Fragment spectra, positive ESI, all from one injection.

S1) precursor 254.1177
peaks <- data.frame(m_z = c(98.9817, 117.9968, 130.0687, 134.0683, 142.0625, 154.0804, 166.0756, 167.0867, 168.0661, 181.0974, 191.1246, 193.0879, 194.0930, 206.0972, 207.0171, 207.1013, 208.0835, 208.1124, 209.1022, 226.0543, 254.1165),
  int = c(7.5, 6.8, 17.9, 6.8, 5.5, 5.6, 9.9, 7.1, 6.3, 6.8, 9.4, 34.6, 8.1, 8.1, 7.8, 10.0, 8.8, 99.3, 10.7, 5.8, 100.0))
Ion formula probably C16H16NO2+. tR 2.2 min.
Peak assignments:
  167.0867 C13H11+ (C3H5NO2 lost)
  206.0972 C15H12N+ (CH4O2 lost)
  208.1124 C15H14N+ (CH2O2 lost)
  254.1165 C16H16NO2+ precursor

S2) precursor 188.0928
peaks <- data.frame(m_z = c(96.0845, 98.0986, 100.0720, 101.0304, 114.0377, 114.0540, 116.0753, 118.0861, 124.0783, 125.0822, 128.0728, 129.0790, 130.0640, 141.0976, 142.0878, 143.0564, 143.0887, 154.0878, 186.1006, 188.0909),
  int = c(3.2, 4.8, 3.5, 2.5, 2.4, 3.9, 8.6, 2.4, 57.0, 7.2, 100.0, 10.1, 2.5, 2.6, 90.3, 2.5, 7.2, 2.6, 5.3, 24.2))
Losses from the precursor: CH2O2 to 142.0878, C2H4O2 to 128.0728, CH2O2 + H2O to 124.0783. tR 0.3 min.

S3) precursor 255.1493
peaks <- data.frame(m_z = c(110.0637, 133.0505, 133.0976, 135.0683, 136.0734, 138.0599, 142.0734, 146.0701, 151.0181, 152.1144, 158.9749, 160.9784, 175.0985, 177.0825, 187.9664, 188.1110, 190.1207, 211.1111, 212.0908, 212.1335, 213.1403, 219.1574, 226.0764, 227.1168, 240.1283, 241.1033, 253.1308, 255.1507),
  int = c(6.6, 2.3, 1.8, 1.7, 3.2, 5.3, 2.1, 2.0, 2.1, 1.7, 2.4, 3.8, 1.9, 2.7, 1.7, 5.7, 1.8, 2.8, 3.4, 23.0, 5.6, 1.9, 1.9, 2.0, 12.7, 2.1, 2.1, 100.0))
Ion formula probably C16H19N2O+. tR 3.5 min.
Peak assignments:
  190.1207 C12H16NO+ (C4H3N lost)
  211.1111 C15H15O+ (CH4N2 lost)
  213.1403 C14H17N2+ (C2H2O lost)
  227.1168 C14H15N2O+ (C2H4 lost)
  255.1507 C16H19N2O+ precursor

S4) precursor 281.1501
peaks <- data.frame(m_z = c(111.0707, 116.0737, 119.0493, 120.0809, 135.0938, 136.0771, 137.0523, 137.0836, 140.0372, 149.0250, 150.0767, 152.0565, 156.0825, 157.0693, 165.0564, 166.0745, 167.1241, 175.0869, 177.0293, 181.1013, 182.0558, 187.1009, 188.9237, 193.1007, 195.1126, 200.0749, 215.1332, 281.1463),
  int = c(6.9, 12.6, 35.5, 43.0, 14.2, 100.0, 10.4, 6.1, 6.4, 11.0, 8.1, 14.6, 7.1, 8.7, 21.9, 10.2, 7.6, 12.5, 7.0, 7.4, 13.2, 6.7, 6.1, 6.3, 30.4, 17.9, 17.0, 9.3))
Ion formula probably C14H21N2O4+. This scan alone may not settle the call. tR 0.7 min.
Peak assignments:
  119.0493 C8H7O+ (C6H14N2O3 lost)
  120.0809 C8H10N+ (C6H11NO4 lost)
  136.0771 C8H10NO+ (C6H11NO3 lost)
  149.0250 C8H5O3+ (C6H16N2O lost)
  150.0767 C5H12NO4+ (C9H9N lost)
  156.0825 C11H10N+ (C3H11NO4 lost)
  165.0564 C9H9O3+ (C5H12N2O lost)
  175.0869 C10H11N2O+ (C4H10O3 lost)
  195.1126 C10H15N2O2+ (C4H6O2 lost)

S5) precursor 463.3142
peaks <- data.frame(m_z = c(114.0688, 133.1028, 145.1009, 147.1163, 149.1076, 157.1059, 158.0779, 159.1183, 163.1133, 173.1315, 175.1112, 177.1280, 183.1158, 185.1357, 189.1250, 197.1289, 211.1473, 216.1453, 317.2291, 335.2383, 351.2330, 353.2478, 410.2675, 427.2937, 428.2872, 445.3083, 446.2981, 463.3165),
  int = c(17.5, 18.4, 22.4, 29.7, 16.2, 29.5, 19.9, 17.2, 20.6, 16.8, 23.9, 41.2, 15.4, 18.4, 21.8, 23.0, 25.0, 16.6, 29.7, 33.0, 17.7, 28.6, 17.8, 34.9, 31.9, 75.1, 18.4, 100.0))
Ion formula probably C26H43N2O5+. This scan alone may not settle the call. tR 3.6 min.
Peak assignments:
  133.1028 C10H13+
  145.1009 C11H13+
  147.1163 C11H15+
  149.1076 C9H13N2+
  159.1183 C12H15+
  163.1133 C11H15O+
  173.1315 C13H17+
  175.1112 C12H15O+
  177.1280 C12H17O+
  183.1158 C14H15+
  189.1250 C8H17N2O3+
  197.1289 C10H17N2O2+
  211.1473 C16H19+
  335.2383 C24H31O+ (C2H12N2O4 lost)
  351.2330 C24H31O2+ (C2H12N2O3 lost)
  410.2675 C26H36NO3+ (2 H2O + NH3 lost)
  427.2937 C26H39N2O3+ (2 H2O lost)
  445.3083 C26H41N2O4+ (H2O lost)
  463.3165 C26H43N2O5+ precursor

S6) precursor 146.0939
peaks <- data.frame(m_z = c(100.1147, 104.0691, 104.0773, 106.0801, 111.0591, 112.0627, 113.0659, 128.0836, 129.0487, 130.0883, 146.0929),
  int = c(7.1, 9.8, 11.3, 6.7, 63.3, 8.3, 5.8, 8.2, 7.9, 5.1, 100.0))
Losses from the precursor: H2O to 128.0836. tR 0.3 min.

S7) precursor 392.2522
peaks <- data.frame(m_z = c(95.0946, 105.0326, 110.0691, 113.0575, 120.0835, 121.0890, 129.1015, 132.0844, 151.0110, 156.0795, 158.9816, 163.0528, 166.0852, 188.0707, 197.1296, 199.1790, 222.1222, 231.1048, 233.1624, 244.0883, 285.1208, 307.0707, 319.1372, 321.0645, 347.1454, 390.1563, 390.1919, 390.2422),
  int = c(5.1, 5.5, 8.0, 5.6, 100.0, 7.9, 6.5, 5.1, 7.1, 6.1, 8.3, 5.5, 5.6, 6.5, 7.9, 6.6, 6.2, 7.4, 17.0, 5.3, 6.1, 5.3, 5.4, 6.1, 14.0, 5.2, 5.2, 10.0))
Likely formula C21H33N3O4 ([M+H]+, ion C21H34N3O4+). Much of the strong signal is not assigned to this ion. tR 3.6 min.

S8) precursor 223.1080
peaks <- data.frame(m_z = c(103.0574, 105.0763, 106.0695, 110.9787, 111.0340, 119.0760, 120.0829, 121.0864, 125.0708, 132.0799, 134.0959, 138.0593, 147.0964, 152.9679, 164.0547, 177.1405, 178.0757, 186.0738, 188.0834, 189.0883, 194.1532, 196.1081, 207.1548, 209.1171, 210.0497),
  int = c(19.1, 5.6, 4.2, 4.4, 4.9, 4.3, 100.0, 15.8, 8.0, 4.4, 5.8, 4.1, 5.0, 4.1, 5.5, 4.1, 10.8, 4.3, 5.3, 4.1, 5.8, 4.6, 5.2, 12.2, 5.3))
Likely formula C11H14N2O3 ([M+H]+, ion C11H15N2O3+). Much of the strong signal is not assigned to this ion. tR 0.6 min.

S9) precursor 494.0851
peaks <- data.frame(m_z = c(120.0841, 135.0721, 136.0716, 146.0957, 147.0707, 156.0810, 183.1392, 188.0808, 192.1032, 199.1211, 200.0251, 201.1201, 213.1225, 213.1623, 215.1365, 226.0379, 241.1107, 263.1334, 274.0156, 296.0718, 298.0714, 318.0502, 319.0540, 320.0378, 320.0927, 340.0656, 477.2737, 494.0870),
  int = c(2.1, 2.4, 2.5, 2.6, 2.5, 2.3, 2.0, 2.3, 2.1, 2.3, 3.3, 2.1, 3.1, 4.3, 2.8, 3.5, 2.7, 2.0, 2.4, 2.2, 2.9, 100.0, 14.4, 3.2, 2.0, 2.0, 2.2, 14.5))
Likely formula C18H21N3O10S ([M+Na]+, ion C18H21N3NaO10S+). This ion alone may not settle the call. tR 3.1 min.

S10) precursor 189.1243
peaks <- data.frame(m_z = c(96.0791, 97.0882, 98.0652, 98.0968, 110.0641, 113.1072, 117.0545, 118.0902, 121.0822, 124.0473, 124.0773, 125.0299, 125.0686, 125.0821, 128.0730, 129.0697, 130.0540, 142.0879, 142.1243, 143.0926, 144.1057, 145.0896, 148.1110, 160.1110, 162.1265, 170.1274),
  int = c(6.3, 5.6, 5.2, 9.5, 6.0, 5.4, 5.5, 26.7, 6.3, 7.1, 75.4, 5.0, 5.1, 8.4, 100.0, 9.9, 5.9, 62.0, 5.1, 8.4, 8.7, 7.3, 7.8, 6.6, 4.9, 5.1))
Small ions: 117.0545 C5H9O3+, 113.1072 C6H13N2+, 98.0968 C6H12N+. tR 0.4 min.

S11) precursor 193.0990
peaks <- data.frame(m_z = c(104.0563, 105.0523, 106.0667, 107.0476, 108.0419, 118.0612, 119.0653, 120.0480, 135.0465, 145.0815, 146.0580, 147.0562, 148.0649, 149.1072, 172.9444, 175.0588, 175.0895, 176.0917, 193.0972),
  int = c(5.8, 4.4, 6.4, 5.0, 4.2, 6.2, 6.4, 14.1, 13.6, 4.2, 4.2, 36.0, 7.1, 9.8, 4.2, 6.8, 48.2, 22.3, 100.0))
Probably not a sample metabolite as such: calcium adduct ion, CaC6H19NO3+. tR 1.5 min.

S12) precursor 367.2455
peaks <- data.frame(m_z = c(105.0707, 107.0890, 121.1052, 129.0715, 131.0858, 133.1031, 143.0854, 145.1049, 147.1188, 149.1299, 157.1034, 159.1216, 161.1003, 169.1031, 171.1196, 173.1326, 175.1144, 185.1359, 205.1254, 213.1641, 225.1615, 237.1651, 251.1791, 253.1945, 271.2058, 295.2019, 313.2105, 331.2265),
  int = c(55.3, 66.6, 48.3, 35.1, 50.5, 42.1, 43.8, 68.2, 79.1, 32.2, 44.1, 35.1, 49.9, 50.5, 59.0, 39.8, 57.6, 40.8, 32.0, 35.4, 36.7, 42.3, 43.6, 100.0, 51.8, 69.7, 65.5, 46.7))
Likely formula C21H34O5 ([M+H]+, ion C21H35O5+). tR 3.4 min.

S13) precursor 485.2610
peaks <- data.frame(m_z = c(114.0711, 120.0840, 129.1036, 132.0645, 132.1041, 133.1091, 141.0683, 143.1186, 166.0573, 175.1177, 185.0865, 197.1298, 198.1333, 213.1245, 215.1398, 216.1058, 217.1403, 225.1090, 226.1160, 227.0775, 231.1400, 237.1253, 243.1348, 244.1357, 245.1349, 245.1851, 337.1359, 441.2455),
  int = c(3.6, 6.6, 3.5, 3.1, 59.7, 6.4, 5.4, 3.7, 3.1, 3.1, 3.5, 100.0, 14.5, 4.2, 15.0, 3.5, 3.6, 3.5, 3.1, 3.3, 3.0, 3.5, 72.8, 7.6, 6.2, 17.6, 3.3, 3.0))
Ion formula probably C22H37N4O8+. This scan alone may not settle the call. tR 2.6 min.
Peak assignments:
  141.0683 C11H9+
  197.1298 C10H17N2O2+
  213.1245 C10H17N2O3+
  215.1398 C10H19N2O3+
  243.1348 C11H19N2O4+
  245.1349 C19H17+
  245.1851 C12H25N2O3+

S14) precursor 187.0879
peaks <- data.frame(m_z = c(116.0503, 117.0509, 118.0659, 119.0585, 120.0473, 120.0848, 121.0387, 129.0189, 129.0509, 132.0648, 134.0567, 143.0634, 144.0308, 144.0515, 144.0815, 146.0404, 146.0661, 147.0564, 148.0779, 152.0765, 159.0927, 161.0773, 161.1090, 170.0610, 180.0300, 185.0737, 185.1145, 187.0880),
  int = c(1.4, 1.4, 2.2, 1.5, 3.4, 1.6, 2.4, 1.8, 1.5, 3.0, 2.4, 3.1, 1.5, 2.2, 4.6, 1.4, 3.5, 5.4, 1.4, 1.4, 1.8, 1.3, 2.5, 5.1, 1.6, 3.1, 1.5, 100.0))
Losses from the precursor: NH3 to 170.0610, CO to 159.0927, HNCO to 144.0815. Tentative formulas, best first: C11H11N2O+ 0.67. The first would be C11H10N2O as [M+H]+. Under C11H11N2O+: peaks explained: 170.0610 C11H8NO+, 159.0927 C10H11N2+, 147.0564 C8H7N2O+, 144.0815 C10H10N+, 121.0387 C6H5N2O+, 118.0659 C8H8N+, 116.0503 C8H6N+. tR 2.8 min.

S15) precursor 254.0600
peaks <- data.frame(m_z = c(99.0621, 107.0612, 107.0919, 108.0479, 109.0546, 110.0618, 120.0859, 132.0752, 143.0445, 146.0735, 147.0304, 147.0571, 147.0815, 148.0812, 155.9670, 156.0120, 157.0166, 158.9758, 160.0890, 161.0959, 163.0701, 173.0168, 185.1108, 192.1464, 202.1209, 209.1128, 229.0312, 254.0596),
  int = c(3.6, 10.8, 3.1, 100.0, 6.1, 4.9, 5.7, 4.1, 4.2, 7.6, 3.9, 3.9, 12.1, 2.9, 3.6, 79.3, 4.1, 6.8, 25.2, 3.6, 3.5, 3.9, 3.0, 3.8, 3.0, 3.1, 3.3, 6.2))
Likely formula C10H11N3O3S ([M+H]+, ion C10H12N3O3S+). Class: Benzene and substituted derivatives. tR 3.2 min.
Peak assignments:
  107.0612 C6H7N2+ (C4H5NO3S lost)
  110.0618 C6H8NO+ (C4H4N2O2S lost)
  143.0445 C5H7N2O3+ (C5H5NS lost)
  156.0120 C6H6NO2S+ (C4H6N2O lost)
  160.0890 C9H10N3+ (CH2O3S lost)
  254.0596 C10H12N3O3S+ precursor

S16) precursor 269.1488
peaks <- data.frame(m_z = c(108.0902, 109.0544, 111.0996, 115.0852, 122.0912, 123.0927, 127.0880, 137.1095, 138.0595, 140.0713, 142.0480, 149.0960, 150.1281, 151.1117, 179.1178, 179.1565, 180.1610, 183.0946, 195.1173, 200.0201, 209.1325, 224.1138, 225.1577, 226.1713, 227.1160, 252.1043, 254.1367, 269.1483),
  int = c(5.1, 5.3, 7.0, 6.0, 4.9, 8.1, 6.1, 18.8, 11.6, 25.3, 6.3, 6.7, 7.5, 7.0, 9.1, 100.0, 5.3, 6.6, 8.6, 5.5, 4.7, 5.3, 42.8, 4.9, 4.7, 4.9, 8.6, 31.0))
Losses from the precursor: C5H8O4 to 137.1095. Small ions: 123.0927 C7H11N2+, 115.0852 C5H11N2O+. Tentative formulas, best first: C13H21N2O4+ 0.27. tR 2.4 min.

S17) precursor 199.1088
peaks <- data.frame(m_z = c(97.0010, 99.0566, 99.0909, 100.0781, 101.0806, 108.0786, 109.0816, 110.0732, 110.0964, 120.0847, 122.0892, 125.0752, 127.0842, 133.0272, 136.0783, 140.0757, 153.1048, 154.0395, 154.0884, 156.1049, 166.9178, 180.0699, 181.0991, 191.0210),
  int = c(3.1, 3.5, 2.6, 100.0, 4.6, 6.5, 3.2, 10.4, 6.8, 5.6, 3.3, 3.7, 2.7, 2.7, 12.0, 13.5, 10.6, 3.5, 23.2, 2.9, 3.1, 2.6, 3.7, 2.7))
Losses from the precursor: CH3NO to 154.0884, CH2O2 to 153.1048. tR 0.5 min.

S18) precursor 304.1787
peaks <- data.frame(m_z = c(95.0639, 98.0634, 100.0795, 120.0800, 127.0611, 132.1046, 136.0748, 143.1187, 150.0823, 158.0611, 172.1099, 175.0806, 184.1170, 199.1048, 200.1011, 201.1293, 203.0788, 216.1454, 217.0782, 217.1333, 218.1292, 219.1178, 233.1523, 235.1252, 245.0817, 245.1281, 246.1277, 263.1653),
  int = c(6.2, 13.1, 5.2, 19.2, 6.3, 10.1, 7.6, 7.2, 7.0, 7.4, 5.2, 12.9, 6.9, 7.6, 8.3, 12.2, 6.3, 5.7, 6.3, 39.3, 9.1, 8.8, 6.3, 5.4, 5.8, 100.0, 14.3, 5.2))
Ion formula probably C15H22N5O2+. This scan alone may not settle the call. tR 0.9 min.
Chance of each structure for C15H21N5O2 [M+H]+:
  N=C(N)NCCCC1NC(=O)C(Cc2ccccc2)NC1=O, p=0.40
  none of these, p=0.60
Peak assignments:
  120.0800 C8H10N+ (C7H12N4O2 lost)
  127.0611 C4H7N4O+ (C11H15NO lost)
  136.0748 C8H10NO+ (C7H12N4O lost)
  143.1187 C7H15N2O+ (C8H7N3O lost)
  158.0611 C10H8NO+ (C5H14N4O lost)
  172.1099 C7H14N3O2+ (C8H8N2 lost)
  216.1454 C8H18N5O2+ (C7H4 lost)
  217.1333 C13H17N2O+ (C2H5N3O lost)
  218.1292 C12H16N3O+ (C3H6N2O lost)
  245.1281 C14H17N2O2+ (CH5N3 lost)

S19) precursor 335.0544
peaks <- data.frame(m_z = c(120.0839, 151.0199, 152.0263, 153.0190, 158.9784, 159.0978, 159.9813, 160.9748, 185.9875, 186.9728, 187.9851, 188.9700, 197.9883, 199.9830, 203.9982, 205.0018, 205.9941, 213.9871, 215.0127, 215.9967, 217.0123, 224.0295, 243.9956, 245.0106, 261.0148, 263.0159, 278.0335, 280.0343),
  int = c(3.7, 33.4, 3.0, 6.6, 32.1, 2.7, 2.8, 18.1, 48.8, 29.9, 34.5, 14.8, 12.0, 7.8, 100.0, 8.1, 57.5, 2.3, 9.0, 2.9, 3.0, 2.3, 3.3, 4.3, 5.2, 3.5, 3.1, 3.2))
Tentative formulas, best first: C11H15N2O8S+ 0.09. tR 3.3 min.

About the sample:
Source given for the study: animalia
Instrument: maXis
Preparation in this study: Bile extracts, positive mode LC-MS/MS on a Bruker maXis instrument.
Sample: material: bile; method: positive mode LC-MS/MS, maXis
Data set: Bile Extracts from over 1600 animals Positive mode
Keywords: Bile Acids, Animals, Bile Salts
MassIVE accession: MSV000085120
